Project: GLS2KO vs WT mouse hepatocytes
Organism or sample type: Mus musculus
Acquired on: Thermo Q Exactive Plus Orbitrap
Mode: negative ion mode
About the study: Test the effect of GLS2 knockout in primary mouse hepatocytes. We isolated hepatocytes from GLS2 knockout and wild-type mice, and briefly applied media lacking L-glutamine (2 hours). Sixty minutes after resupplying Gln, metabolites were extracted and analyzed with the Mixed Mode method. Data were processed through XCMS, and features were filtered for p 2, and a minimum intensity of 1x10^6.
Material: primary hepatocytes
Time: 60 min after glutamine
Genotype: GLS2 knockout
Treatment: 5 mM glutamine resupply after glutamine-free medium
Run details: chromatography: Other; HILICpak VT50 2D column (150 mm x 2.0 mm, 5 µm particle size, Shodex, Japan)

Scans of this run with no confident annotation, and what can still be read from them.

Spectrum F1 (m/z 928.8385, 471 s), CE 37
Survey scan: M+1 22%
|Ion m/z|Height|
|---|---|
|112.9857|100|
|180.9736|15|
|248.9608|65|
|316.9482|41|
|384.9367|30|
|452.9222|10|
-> Reads as salt cluster ion (C14H10O24F6Na11-). Confidence 0.85.

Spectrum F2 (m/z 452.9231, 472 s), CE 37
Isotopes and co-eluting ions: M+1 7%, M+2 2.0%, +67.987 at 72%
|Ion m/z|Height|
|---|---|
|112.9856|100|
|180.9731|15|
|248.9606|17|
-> Reads as inorganic or metal-containing ion. Confidence 0.80.

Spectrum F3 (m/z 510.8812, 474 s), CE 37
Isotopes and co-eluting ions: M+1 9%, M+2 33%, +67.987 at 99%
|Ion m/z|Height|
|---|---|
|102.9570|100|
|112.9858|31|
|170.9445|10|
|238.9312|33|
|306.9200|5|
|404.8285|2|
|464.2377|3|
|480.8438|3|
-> Reads as inorganic or metal-containing ion. Confidence 0.80.

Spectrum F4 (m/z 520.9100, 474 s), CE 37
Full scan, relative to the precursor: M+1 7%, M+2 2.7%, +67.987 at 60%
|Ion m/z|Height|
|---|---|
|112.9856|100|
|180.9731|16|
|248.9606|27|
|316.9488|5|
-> Reads as inorganic or metal-containing ion. Confidence 0.80.

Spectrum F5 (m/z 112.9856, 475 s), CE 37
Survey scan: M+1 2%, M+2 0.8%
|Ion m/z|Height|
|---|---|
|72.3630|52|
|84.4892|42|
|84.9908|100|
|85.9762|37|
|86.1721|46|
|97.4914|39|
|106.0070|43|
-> Ion C2F3O2-, likely [M-H]- of C2HF3O2; structure open. Much of the strong signal is not assigned to this ion.

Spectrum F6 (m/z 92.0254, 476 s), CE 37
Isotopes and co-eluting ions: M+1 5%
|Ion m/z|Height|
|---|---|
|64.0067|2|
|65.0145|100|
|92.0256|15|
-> Ion C4H2N3-, likely [M-H]- of C4H3N3; structure open. Class: Organonitrogen compounds. Confidence 0.99.
Chance of each structure for C4H3N3 [M-H]-: 2-(aminomethylidene)propanedinitrile, N#CC(C#N)=CN: 29%; 2-aminobut-2-enedinitrile, N#CC=C(N)C#N: 5%; 1H-pyrazole-4-carbonitrile, N#Cc1cn[nH]c1: 4%; not listed: 62%
Annotated peaks: 65.0145 C3HN2- (HCN lost); 92.0256 C4H2N3- precursor

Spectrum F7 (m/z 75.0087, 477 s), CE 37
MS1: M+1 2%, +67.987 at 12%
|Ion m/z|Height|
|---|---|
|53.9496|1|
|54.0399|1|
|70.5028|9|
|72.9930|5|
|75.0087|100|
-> Ion formula C2H3O3-; adduct and structure open.

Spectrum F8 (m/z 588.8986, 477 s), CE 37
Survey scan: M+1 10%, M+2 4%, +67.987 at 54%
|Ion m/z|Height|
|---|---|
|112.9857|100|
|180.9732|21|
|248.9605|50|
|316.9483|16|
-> Reads as inorganic or metal-containing ion. Confidence 0.80.

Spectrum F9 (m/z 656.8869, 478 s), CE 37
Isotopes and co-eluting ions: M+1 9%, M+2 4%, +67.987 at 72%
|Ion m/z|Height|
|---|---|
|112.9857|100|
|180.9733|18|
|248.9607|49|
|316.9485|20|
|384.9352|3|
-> Reads as inorganic or metal-containing ion. Confidence 0.80.

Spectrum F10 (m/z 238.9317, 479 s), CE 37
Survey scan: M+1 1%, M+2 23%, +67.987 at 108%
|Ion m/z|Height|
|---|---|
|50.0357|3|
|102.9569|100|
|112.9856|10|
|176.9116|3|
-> Reads as inorganic or metal-containing ion. Confidence 0.65.

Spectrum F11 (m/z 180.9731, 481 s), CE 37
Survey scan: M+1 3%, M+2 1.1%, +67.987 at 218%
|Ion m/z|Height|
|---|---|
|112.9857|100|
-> Reads as inorganic or metal-containing ion. Confidence 0.80.

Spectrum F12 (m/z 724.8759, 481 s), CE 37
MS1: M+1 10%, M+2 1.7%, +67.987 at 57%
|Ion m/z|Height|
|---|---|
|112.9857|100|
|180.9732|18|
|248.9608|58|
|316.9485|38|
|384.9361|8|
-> Reads as salt cluster ion (C11H7O18F6Na8-). Confidence 0.87.

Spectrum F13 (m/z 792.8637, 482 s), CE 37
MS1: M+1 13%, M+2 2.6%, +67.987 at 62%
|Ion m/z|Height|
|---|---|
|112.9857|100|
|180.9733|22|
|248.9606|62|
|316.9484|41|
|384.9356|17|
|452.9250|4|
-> Reads as salt cluster ion (C12H8O20F6Na9-). Confidence 0.64.

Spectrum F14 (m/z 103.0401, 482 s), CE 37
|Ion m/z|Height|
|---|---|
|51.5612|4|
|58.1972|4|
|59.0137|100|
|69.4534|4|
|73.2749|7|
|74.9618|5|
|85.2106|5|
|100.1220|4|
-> Ion formula C4H7O3-; adduct and structure open. Confidence 1.00. The spectrum may be mixed.
Annotated peaks: 59.0137 C2H3O2- (C2H4O lost)

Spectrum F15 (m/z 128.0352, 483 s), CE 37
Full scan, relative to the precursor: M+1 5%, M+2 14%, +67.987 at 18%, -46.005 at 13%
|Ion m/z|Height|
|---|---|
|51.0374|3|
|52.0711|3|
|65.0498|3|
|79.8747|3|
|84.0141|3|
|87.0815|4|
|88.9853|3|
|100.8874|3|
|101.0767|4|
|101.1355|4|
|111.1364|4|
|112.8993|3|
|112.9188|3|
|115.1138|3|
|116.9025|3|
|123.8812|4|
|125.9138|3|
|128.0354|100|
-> Tentative composition C5H6NO3-.

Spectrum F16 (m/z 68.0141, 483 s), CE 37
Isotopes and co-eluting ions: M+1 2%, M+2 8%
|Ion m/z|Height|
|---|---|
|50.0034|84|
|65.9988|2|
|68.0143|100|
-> Tentative composition C3H2NO-. Another ion of the same compound would help confirm this. Confidence 0.68.
Annotated peaks: 50.0034 C3N- (H2O lost); 68.0143 C3H2NO- precursor

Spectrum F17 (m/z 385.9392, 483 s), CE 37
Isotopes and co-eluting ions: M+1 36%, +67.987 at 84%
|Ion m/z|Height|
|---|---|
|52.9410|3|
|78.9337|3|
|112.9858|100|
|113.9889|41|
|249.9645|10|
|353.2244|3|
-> Reads as inorganic or metal-containing ion. Confidence 0.80.

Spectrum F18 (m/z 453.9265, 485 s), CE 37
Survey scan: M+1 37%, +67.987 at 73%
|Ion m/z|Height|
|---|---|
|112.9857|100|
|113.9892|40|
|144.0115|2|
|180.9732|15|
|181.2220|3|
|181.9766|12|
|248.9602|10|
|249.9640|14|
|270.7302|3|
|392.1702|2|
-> Reads as inorganic or metal-containing ion. Confidence 0.80.

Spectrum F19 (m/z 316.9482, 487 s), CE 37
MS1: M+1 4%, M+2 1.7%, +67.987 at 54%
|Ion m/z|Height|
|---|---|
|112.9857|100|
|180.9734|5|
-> Reads as salt cluster ion (C5HO6F6Na2-). Confidence 0.95.

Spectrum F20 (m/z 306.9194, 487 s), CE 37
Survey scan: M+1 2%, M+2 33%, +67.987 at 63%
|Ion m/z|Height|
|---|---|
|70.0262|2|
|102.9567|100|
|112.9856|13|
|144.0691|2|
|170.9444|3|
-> Reads as inorganic or metal-containing ion. Confidence 0.80.

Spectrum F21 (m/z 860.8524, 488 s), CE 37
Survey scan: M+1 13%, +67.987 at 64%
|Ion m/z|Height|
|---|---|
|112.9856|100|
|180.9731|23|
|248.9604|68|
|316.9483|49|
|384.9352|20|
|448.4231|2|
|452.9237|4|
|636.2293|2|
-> Reads as salt cluster ion (C13H9O22F6Na10-). Confidence 0.63.

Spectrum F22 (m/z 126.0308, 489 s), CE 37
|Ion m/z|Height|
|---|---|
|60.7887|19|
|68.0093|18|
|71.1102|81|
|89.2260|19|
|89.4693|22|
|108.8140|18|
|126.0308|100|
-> Tentative composition C4H4N3O2-. Another ion of the same compound would help confirm this. Much of the strong signal is not assigned to this ion.

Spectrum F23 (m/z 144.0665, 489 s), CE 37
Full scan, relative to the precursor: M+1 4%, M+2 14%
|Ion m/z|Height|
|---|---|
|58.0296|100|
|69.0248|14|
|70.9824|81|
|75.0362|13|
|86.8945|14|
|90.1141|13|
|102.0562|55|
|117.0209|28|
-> Ion C6H10NO3-, likely [M-H]- of C6H11NO3; structure open.

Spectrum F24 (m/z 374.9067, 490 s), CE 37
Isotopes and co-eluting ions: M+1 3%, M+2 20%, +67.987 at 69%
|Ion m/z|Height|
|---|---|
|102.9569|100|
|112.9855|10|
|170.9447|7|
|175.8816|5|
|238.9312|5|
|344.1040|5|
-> Reads as salt cluster ion (C5H5O10ClNa5-). Confidence 0.97.

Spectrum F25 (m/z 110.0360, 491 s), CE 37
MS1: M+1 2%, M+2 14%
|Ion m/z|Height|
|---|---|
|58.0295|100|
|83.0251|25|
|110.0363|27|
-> Ion C4H4N3O-, likely [M-H]- of C4H5N3O; structure open.
